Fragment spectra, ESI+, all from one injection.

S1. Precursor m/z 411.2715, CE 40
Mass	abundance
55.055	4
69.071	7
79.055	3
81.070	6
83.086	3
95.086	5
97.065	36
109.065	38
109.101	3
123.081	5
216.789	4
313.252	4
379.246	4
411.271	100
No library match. Tentative formulas, best first: C21H40NaO6+ (score 0.11, explains 96%). By mass alone: 109.065 C7H9O+, 97.065 C6H9O+, 69.071 C5H9+. The spectrum may be mixed. RT = 6.8 min

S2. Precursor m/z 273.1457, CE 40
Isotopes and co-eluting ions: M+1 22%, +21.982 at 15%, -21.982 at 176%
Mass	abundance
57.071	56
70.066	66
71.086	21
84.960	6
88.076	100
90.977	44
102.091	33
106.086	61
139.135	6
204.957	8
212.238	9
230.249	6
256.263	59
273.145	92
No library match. No confident formula. Neutral losses: C8H13NO5 to 70.066. By mass alone: 106.086 C4H12NO2+, 88.076 C4H10NO+, 70.066 C4H8N+. Commonly read as 70.066 (proline immonium), though other structures fit. RT = 6.8 min

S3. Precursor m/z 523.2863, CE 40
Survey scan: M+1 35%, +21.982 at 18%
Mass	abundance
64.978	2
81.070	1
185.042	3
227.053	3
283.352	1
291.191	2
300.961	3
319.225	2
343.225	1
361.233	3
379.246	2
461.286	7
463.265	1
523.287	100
Ion formula probably C26H44NaO9+. This scan alone may not settle the call. RT = 6.8 min

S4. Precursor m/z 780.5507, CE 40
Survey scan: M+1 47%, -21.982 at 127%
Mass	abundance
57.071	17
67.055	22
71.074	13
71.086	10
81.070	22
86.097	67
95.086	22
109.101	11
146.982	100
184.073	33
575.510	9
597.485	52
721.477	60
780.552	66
C42H80NNaO8P+; most likely C42H80NO8P as [M+Na]+. No structure assigned. Class: Glycerophospholipids. Confidence 0.90. RT = 6.8 min

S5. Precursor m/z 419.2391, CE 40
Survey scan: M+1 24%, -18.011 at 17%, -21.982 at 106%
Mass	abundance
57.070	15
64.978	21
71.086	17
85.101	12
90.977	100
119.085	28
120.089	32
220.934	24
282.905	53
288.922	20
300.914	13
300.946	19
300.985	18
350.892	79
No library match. No confident formula. By mass alone: 119.085 C9H11+, 71.086 C5H11+, 57.070 C4H9+. RT = 6.8 min

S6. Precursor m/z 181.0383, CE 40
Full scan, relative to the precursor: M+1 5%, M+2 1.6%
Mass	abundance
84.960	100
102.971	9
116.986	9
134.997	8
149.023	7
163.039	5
Reads as inorganic or metal-containing ion. Confidence 0.80. RT = 6.8 min

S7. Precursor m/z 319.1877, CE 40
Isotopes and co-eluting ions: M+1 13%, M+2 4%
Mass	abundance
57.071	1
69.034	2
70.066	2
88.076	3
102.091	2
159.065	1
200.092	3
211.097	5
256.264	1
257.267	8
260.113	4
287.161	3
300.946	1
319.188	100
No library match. No confident formula. By mass alone: 88.076 C4H10NO+, 70.066 C4H8N+, 69.034 C4H5O+. Commonly read as 70.066 (proline immonium), though other structures fit. RT = 6.8 min

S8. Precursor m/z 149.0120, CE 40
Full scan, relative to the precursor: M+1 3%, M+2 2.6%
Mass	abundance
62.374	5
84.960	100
Likely calcium adduct ion: CaC3H9O4+. This scan alone may not settle the call. Confidence 0.94. RT = 6.8 min

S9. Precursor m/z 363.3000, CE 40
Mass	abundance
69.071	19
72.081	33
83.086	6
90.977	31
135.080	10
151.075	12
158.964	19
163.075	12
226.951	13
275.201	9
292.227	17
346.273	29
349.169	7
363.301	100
C22H39N2O2+; most likely C22H38N2O2 as [M+H]+. No structure assigned. This scan alone may not settle the call. Confidence 0.75. The spectrum may be mixed. RT = 6.8 min

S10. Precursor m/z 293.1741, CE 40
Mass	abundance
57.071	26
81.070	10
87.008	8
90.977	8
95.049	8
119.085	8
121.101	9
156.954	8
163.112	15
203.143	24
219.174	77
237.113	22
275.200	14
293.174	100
C17H25O4+; most likely C17H24O4 as [M+H]+. No structure assigned. Confidence 0.84. The spectrum may be mixed. RT = 6.8 min.
Candidates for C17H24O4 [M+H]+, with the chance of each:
3-(3,5-ditert-butyl-4-hydroxyphenyl)-2-oxopropanoic acid, CC(C)(C)c1cc(CC(=O)C(=O)O)cc(C(C)(C)C)c1O: 44%
none of these: 56%

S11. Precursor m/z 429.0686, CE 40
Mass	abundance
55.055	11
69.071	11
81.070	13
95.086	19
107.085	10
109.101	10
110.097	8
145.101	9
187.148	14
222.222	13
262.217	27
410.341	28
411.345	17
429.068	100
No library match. No confident formula. By mass alone: 95.086 C7H11+, 81.070 C6H9+, 69.071 C5H9+. The spectrum may be mixed. RT = 6.8 min

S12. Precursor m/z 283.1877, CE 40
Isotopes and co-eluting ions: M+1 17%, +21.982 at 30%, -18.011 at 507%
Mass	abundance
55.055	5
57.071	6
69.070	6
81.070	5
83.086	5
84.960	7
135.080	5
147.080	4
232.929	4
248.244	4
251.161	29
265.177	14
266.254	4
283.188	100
Fragment formulas: 265.177 C14H26NaO3+, 251.161 C13H24NaO3+, 83.086 C6H11+, 81.070 C6H9+, 69.070 C5H9+, 57.071 C4H9+. C14H28NaO4+; most likely C14H28O4 as [M+Na]+. No structure assigned. Confidence 0.90. RT = 6.8 min

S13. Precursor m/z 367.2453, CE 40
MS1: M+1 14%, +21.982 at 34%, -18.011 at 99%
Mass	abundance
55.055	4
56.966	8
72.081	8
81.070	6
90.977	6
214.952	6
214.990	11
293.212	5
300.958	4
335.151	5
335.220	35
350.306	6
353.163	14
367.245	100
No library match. No confident formula. Neutral losses: CH4O to 335.220. By mass alone: 81.070 C6H9+, 72.081 C4H10N+, 55.055 C4H7+. RT = 6.8 min

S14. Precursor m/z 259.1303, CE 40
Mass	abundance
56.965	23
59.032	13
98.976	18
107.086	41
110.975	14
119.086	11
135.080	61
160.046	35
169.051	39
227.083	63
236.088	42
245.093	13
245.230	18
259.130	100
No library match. No confident formula. By mass alone: 119.086 C9H11+, 107.086 C8H11+. The spectrum may be mixed. RT = 6.8 min

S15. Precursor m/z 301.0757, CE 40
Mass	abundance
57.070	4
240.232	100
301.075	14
Ion formula probably C18H15NaOP+. This ion alone may not settle the call. Much of the strong signal is not assigned to this ion. The spectrum may be mixed. RT = 6.8 min

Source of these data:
Species: Triticum aestivum
Acquired on: Thermo Q Exactive HF-X Orbitrap
Sample metadata: material: grain; extract: 80% methanol; strain: Zhengmai 7698; method: positive polarity, C18; sample source: wheat grains; chromatography: Reversed phase; Thermo Hypersil GOLD C18 (100 x 2.1mm, 1.9um)
Title: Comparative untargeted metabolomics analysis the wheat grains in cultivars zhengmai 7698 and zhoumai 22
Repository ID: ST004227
